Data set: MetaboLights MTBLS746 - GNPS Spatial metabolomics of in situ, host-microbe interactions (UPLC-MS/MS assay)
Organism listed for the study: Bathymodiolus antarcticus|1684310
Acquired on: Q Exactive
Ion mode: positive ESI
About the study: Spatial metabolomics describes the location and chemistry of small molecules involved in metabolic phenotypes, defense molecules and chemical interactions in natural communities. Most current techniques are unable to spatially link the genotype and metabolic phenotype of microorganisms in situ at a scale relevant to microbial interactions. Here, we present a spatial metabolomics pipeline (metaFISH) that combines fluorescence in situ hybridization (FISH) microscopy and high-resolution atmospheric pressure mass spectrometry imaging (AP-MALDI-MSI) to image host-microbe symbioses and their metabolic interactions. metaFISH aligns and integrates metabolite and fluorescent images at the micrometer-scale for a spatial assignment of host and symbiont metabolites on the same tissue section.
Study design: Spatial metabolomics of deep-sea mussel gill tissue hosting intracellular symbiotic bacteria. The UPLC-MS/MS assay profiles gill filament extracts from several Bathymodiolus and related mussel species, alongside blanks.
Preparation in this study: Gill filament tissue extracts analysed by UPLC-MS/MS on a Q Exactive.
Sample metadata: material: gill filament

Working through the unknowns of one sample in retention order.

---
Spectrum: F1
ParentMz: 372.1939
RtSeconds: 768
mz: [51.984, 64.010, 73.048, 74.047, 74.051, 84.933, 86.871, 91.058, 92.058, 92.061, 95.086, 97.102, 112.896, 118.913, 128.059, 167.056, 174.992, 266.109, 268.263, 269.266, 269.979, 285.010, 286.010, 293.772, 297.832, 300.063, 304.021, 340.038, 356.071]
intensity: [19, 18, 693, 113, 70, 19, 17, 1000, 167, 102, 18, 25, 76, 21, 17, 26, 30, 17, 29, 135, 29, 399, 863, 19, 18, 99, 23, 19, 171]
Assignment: Likely metal adduct ion.

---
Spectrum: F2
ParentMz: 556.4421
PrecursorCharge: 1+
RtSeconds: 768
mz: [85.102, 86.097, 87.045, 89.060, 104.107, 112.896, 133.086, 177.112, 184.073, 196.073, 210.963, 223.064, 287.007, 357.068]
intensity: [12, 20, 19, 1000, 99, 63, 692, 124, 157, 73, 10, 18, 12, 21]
label: [null, null, null, "C4H9O2+", null, null, "C6H13O3+", "C8H17O4+", "C9H12O4+•", null, null, null, null, null]
Assignment: [M+NH4]+ of C28H58O9; probably Octaethylene glycol monododecyl ether, CCCCCCCCCCCCOCCOCCOCCOCCOCCOCCOCCOCCO or a near isomer.
Ranked candidates for C28H58O9 [M+NH4]+: Octaethylene glycol monododecyl ether, CCCCCCCCCCCCOCCOCCOCCOCCOCCOCCOCCOCCO 0.71; something else 0.29

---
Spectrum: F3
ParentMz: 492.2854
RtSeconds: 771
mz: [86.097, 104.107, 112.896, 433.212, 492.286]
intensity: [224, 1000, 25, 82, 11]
label: ["C5H12N+", "C5H14NO+", null, "C19H39KO6P+", "precursor"]
Assignment: A weak lead: LPC O-14:0, C22H48NO6P, [M+K]+.

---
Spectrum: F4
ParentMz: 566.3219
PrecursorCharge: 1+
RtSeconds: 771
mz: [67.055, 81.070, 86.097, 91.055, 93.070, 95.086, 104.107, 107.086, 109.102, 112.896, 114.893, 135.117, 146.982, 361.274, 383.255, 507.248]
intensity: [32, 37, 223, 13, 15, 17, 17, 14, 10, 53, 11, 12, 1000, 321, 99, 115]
label: [null, null, "C5H12N+", null, null, null, null, null, null, null, null, null, "C2H5NaO4P+", "C21H38NaO3+", null, "C25H41NaO7P+"]
Assignment: C28H50NNaO7P+; most likely C28H50NO7P as [M+Na]+. No structure assigned. Class: Glycerophospholipids.

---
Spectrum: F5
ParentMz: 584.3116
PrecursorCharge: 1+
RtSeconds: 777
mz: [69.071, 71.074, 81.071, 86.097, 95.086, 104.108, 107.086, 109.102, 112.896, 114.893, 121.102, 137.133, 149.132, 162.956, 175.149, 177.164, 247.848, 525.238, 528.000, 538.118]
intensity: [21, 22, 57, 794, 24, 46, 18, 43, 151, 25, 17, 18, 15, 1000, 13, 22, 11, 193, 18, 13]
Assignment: Losses from the precursor: C3H9N to 525.238. Fragments with one fitting formula: 86.097 C5H12N+, 81.071 C6H9+. Commonly read as 86.097 (leucine or isoleucine immonium), though other structures fit. Formula: undetermined. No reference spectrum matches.

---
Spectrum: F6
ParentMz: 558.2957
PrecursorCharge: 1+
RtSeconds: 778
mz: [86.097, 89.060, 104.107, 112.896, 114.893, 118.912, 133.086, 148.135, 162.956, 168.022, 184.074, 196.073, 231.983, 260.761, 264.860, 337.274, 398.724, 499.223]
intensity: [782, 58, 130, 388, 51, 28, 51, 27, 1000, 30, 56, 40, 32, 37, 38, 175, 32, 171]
label: ["C5H12N+", null, "C5H14NO+", null, null, null, null, null, "C2H5KO4P+", null, null, null, null, null, null, "C21H37O3+", null, "C23H41KO7P+"]
Assignment: C26H50KNO7P+; most likely C26H50NO7P as [M+K]+. No structure assigned.

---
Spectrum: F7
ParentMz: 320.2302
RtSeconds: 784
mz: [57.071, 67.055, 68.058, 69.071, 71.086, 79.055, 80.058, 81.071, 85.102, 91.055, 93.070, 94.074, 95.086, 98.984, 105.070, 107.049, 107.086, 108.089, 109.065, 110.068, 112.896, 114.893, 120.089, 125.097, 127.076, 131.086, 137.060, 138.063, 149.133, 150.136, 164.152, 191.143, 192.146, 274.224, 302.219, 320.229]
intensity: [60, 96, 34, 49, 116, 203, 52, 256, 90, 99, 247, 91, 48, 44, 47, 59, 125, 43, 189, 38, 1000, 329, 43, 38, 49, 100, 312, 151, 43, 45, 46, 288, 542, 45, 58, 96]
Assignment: Fragments with one fitting formula: 109.065 C7H9O+, 107.086 C8H11+, 107.049 C7H7O+, 93.070 C7H9+, 91.055 C7H7+, 85.102 C6H13+, 81.071 C6H9+, 79.055 C6H7+, 71.086 C5H11+, 67.055 C5H7+. Formula: undetermined. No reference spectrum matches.

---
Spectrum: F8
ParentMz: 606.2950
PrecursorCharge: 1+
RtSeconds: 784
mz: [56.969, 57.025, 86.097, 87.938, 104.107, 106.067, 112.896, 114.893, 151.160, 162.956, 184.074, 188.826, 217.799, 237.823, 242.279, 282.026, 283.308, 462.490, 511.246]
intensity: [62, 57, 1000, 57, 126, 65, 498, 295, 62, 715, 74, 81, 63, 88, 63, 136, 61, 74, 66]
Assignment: Fragments with one fitting formula: 104.107 C5H14NO+, 86.097 C5H12N+. Formula: undetermined. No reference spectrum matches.

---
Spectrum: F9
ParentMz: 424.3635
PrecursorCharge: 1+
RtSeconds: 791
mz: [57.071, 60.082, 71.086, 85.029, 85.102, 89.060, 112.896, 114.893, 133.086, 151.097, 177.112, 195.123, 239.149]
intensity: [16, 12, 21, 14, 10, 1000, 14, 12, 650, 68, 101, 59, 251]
label: [null, null, null, null, null, null, null, null, null, "C6H15O4+", null, "C8H19O5+", "C10H23O6+"]
Assignment: [M+NH4]+ of C22H46O6; probably Laureth-5, CCCCCCCCCCCCOCCOCCOCCOCCOCCO or a near isomer. Class: Organooxygen compounds.
Ranked candidates for C22H46O6 [M+NH4]+: Laureth-5, CCCCCCCCCCCCOCCOCCOCCOCCOCCO 0.49; CCCCCCCCCCC(C)OCCOCCOCCOCCOCCO 0.17; CCCCCCCCCC(CC)OCCOCCOCCOCCOCCO 0.09; CCCCCCCC(CCCC)OCCOCCOCCOCCOCCO 0.04; something else 0.21

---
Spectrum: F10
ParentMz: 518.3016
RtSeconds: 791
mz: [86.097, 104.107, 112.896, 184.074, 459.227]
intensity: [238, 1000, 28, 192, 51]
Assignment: Fragments with one fitting formula: 104.107 C5H14NO+, 86.097 C5H12N+. Commonly read as 104.107 (choline), though other structures fit. Formula: undetermined. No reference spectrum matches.

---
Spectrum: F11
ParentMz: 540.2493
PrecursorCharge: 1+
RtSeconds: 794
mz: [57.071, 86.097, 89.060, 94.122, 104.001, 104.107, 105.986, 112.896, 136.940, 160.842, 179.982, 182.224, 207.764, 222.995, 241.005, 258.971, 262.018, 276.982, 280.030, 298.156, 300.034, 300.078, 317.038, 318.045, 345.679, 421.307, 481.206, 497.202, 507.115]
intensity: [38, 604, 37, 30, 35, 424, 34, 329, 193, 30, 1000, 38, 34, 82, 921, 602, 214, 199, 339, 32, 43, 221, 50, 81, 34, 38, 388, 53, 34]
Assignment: Fragments with one fitting formula: 104.107 C5H14NO+, 86.097 C5H12N+. Commonly read as 104.107 (choline), 86.097 (leucine or isoleucine immonium), though other structures fit. Formula: undetermined. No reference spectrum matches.

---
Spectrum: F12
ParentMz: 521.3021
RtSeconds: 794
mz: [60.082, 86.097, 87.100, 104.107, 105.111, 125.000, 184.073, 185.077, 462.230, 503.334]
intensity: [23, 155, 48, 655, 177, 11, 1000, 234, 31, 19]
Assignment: Fragments with one fitting formula: 104.107 C5H14NO+, 86.097 C5H12N+. Commonly read as 104.107 (choline), though other structures fit. Formula: undetermined. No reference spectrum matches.

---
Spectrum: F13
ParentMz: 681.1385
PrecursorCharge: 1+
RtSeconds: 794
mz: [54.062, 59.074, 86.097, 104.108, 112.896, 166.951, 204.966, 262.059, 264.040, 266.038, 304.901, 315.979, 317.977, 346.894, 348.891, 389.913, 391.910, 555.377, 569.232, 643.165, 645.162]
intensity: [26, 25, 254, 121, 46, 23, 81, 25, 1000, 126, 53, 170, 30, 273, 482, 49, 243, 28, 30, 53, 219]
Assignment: Fragments with one fitting formula: 104.108 C5H14NO+, 86.097 C5H12N+. Commonly read as 86.097 (leucine or isoleucine immonium), though other structures fit. Formula: undetermined. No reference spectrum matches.

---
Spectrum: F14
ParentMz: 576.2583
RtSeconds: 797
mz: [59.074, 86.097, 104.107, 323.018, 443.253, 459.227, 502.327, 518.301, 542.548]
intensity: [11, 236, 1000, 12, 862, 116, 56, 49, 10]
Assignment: Fragments with one fitting formula: 104.107 C5H14NO+, 86.097 C5H12N+. Commonly read as 104.107 (choline), 86.097 (leucine or isoleucine immonium), though other structures fit. Candidate ion formulas, none certain: C26H43NO11P+, score 0.21. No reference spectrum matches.

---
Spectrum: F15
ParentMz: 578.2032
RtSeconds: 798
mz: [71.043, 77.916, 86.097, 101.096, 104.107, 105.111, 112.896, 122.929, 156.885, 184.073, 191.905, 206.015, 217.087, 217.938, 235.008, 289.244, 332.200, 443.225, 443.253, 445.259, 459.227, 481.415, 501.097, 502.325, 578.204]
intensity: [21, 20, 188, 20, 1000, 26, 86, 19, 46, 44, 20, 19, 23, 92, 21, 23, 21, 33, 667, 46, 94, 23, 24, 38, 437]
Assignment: Fragments with one fitting formula: 104.107 C5H14NO+, 86.097 C5H12N+. Commonly read as 104.107 (choline), though other structures fit. Candidate ion formulas, none certain: C26H37NNaO10S+, score 0.08. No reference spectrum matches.

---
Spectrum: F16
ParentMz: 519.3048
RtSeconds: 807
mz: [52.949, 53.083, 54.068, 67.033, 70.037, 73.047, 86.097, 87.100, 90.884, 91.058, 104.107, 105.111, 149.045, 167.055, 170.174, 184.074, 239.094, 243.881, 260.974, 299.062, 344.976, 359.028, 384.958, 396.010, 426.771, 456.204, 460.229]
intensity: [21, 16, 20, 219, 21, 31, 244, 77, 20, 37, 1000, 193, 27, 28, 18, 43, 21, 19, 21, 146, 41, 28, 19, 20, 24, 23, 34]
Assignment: Fragments with one fitting formula: 104.107 C5H14NO+, 86.097 C5H12N+. Commonly read as 104.107 (choline), though other structures fit. Formula: undetermined. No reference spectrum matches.
